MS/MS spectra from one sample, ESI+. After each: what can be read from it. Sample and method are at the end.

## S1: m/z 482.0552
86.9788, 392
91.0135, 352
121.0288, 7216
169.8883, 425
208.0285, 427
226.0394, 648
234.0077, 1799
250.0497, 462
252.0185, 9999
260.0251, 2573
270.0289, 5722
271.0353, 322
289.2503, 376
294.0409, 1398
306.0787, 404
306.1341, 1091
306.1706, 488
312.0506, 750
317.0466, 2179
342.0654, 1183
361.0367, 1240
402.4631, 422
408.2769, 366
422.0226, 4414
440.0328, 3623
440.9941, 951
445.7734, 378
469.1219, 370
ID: Ranked ion formulas (unconfirmed): C15H22N3O9P2S+, score 0.85. If C15H22N3O9P2S+: main product ions: 440.0328 C14H20NO9P2S+, 422.0226 C14H18NO8P2S+, 260.0251 C8H11N3O3PS+, 121.0288 C7H5O2+. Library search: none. CE 25.

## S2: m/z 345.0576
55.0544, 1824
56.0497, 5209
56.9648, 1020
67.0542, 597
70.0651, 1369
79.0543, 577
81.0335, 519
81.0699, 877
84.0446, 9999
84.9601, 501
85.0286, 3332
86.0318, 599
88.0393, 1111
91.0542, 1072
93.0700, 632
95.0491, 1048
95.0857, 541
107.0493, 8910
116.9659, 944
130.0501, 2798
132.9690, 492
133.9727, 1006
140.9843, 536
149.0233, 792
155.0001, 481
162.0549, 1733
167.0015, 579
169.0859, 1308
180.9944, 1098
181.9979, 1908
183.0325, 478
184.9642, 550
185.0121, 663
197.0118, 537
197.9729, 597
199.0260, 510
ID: Small ions: 149.0233 C8H5O3+, 130.0501 C5H8NO3+, 107.0493 C7H7O+, 95.0857 C7H11+, 95.0491 C6H7O+, 93.0700 C7H9+, 91.0542 C7H7+, 88.0393 C3H6NO2+, 85.0286 C4H5O2+, 84.0446 C4H6NO+, 81.0699 C6H9+, 81.0335 C5H5O+, 79.0543 C6H7+, 70.0651 C4H8N+, 67.0542 C5H7+, 56.0497 C3H6N+, 55.0544 C4H7+. Possible markers: 84.0446 (glutamate or glutamine fragment). Formula: undetermined. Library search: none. CE 60.

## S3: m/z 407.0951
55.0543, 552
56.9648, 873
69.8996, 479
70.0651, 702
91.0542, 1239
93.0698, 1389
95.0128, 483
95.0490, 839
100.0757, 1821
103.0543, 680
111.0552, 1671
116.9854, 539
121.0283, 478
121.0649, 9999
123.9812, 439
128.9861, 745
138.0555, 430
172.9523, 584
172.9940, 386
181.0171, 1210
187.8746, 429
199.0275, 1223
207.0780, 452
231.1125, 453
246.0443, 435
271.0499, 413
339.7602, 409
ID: C17H20NaO10+; most likely C17H20O10 as [M+Na]+. No structure assigned. A better scan would help confirm this. CE 60.
Structure candidates for C17H20O10 [M+Na]+, most likely first: 4% O=C1CCC(Cc2ccc(OC3OC(C(=O)O)C(O)C(O)C3O)c(O)c2)O1; 3% O=C1CCC(Cc2cc(O)cc(OC3OC(C(=O)O)C(O)C(O)C3O)c2)O1; 3% COc1cc(C=CC(C)=O)c(O)cc1OC1OC(C(=O)O)C(O)C(O)C1O; 90% other
Peak formulas, by exact mass: 55.0543 = C4H7+; 91.0542 = C7H7+; 93.0698 = C7H9+; 95.0128 = C5H3O2+; 95.0490 = C6H7O+; 103.0543 = C8H7+; 121.0283 = C7H5O2+; 121.0649 = C8H9O+; 207.0780 = C13H12NaO+

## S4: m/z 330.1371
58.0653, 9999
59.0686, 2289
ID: Small ions: 58.0653 C3H8N+. Ranked ion formulas (unconfirmed): C15H24NO5S+, score 0.22. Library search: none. CE 80.

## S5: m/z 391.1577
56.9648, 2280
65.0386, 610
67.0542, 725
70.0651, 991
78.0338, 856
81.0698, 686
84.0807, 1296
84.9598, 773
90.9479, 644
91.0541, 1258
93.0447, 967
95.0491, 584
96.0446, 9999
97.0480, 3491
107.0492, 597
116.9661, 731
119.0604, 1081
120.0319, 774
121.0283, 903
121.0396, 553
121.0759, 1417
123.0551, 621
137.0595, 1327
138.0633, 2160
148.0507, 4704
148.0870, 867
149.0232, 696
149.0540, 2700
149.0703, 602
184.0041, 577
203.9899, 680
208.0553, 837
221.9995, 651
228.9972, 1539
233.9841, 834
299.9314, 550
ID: Small ions: 149.0232 C8H5O3+, 148.0870 C8H10N3+, 123.0551 C6H7N2O+, 121.0759 C7H9N2+, 121.0283 C7H5O2+, 119.0604 C7H7N2+, 107.0492 C7H7O+, 96.0446 C5H6NO+, 95.0491 C6H7O+, 93.0447 C5H5N2+, 91.0541 C7H7+, 84.0807 C5H10N+, 81.0698 C6H9+, 78.0338 C5H4N+, 70.0651 C4H8N+, 67.0542 C5H7+, 65.0386 C5H5+. Formula: undetermined. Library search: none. CE 80.

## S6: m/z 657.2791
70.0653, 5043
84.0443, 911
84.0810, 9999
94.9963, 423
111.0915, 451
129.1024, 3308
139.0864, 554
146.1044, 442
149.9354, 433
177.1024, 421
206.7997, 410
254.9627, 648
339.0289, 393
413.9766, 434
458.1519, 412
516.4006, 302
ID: Small ions: 139.0864 C7H11N2O+, 129.1024 C6H13N2O+, 84.0810 C5H10N+, 84.0443 C4H6NO+, 70.0653 C4H8N+. Possible markers: 84.0810 (lysine or pipecolate immonium), 70.0653 (proline immonium). Ranked ion formulas (unconfirmed): C35H42N2NaO9+, score 0.32. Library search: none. CE 80.

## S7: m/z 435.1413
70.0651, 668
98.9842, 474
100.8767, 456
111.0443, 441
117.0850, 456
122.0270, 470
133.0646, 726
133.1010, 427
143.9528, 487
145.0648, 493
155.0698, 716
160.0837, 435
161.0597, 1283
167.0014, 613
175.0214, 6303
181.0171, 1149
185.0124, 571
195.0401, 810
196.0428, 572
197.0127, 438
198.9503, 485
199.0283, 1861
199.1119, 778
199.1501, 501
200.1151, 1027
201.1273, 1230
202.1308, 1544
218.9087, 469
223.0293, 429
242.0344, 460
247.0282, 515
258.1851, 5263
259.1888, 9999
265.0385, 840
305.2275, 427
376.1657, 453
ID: Small ions: 133.0646 C9H9O+, 70.0651 C4H8N+. Formula: undetermined. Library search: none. CE 50.

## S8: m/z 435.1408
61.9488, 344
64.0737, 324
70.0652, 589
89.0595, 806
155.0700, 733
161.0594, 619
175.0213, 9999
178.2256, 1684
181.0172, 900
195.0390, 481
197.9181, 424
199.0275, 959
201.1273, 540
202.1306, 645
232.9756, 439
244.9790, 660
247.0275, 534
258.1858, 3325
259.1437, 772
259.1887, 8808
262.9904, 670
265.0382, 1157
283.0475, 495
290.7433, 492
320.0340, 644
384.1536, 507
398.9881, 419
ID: Small ions: 89.0595 C4H9O2+, 70.0652 C4H8N+. Formula: undetermined. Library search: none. CE 40.

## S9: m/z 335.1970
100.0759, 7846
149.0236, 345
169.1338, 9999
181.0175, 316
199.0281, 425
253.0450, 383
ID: C18H27N2O4+; most likely C18H26N2O4 as [M+H]+. No structure assigned. CE 30.
Peak formulas, by exact mass: 100.0759 = C5H10NO+; 169.1338 = C9H17N2O+

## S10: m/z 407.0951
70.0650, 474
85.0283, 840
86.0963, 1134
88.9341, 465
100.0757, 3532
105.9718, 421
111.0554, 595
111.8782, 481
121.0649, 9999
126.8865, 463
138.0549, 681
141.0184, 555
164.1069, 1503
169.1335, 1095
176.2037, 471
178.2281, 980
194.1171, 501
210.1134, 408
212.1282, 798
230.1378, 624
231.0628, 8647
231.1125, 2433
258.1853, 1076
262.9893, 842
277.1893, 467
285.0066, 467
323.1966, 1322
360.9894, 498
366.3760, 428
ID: Precursor loses C6H8O6 to 231.0628. Small ions: 169.1335 C9H17N2O+, 164.1069 C10H14NO+, 141.0184 C6H5O4+, 138.0549 C7H8NO2+, 121.0649 C8H9O+, 111.0554 C5H7N2O+, 100.0757 C5H10NO+, 86.0963 C5H12N+, 85.0283 C4H5O2+. Formula: undetermined. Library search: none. CE 40.

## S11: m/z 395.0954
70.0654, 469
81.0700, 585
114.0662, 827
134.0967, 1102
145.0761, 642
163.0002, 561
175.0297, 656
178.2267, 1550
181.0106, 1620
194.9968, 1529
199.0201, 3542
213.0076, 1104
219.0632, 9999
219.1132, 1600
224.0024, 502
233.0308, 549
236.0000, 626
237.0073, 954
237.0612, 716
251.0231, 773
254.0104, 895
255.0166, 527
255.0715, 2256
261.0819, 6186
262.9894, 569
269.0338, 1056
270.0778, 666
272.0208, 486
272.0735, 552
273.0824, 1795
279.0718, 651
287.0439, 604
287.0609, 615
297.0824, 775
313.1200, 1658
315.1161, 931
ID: Composition C16H20NaO10+; not identified further. A better scan would help confirm this. CE 40.

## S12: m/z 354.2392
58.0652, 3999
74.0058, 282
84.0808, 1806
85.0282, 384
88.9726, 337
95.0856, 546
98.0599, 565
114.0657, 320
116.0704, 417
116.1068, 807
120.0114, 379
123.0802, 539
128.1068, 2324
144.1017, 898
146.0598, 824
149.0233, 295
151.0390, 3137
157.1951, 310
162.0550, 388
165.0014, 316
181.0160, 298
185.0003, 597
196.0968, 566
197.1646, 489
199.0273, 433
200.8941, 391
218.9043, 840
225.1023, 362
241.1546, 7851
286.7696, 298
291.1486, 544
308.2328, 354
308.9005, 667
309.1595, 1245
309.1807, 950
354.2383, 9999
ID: C18H32N3O4+; most likely C18H31N3O4 as [M+H]+. No structure assigned. CE 40.
Peak formulas, by exact mass: 58.0652 = C3H8N+; 84.0808 = C5H10N+; 85.0282 = C4H5O2+; 95.0856 = C7H11+; 98.0599 = C5H8NO+; 114.0657 = C4H8N3O+; 116.0704 = C5H10NO2+; 116.1068 = C6H14NO+; 123.0802 = C8H11O+; 128.1068 = C7H14NO+; 144.1017 = C7H14NO2+; 146.0598 = C9H8NO+; 151.0390 = C8H7O3+; 162.0550 = C9H8NO2+; 196.0968 = C10H14NO3+; 197.1646 = C11H21N2O+; 241.1546 = C12H21N2O3+; 308.2328 = C17H30N3O2+ loss of CH2O2; 309.1807 = C16H25N2O4+ loss of C2H7N; 354.2383 = C18H32N3O4+ (precursor)

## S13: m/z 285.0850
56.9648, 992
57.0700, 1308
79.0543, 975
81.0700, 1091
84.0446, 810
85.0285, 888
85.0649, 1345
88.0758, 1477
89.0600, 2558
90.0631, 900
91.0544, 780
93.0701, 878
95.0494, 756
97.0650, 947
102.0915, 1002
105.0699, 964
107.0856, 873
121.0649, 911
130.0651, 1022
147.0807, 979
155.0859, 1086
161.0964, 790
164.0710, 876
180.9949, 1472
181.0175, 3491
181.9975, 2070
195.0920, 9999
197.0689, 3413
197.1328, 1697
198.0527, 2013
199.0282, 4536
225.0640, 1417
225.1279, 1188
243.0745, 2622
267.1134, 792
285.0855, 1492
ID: Tentative composition C13H14N2NaO4+. CE 40.
Peak formulas, by exact mass: 57.0700 = C4H9+; 79.0543 = C6H7+; 81.0700 = C6H9+; 84.0446 = C4H6NO+; 85.0285 = C4H5O2+; 85.0649 = C5H9O+; 88.0758 = C4H10NO+; 89.0600 = C4H9O2+; 91.0544 = C7H7+; 93.0701 = C7H9+; 95.0494 = C6H7O+; 97.0650 = C6H9O+; 105.0699 = C8H9+; 107.0856 = C8H11+; 121.0649 = C8H9O+; 130.0651 = C9H8N+; 147.0807 = C10H11O+; 155.0859 = C12H11+; 161.0964 = C11H13O+; 164.0710 = C9H10NO2+; 197.0689 = C10H10N2NaO+ loss of C3H4O3; 198.0527 = C10H9NNaO2+ loss of C3H5NO2; 225.0640 = C11H10N2NaO2+ loss of C2H4O2; 243.0745 = C11H12N2NaO3+ loss of C2H2O; 285.0855 = C13H14N2NaO4+ (precursor)

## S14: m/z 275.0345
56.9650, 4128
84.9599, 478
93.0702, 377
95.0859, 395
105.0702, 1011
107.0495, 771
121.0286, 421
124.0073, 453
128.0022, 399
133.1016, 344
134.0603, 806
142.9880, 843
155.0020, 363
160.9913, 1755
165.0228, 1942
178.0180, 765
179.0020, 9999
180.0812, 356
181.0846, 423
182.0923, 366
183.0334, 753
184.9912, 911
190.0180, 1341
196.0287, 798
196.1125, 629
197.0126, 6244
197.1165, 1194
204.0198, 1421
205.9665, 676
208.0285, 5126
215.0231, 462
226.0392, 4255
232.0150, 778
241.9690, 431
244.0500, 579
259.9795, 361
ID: Reads as metal adduct ion. CE 40.

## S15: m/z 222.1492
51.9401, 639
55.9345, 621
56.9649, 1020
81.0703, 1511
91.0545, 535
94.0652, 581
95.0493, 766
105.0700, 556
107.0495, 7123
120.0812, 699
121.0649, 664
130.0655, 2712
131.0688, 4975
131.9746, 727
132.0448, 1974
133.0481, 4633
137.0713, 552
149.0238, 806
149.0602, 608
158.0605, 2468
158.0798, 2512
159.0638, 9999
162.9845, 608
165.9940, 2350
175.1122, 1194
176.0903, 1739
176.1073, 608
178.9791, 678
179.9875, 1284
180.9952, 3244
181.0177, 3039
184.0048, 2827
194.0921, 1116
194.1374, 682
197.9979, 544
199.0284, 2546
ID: Composition C13H20NO2+; not identified further. Some main peaks are unassigned, so the spectrum may be mixed. CE 40.

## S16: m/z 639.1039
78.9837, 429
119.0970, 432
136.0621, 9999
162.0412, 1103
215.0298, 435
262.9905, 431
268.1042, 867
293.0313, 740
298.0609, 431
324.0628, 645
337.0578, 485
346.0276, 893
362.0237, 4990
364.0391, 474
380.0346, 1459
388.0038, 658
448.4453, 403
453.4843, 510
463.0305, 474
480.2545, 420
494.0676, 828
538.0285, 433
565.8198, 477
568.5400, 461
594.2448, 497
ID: Small ions: 162.0412 C6H4N5O+, 136.0621 C5H6N5+. Possible markers: 136.0621 (protonated adenine). Formula: undetermined. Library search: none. CE 30.

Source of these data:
Species named by the depositors: Homo sapiens
Project: Recurrent unidentified spectra of human urine (consensus spectra)
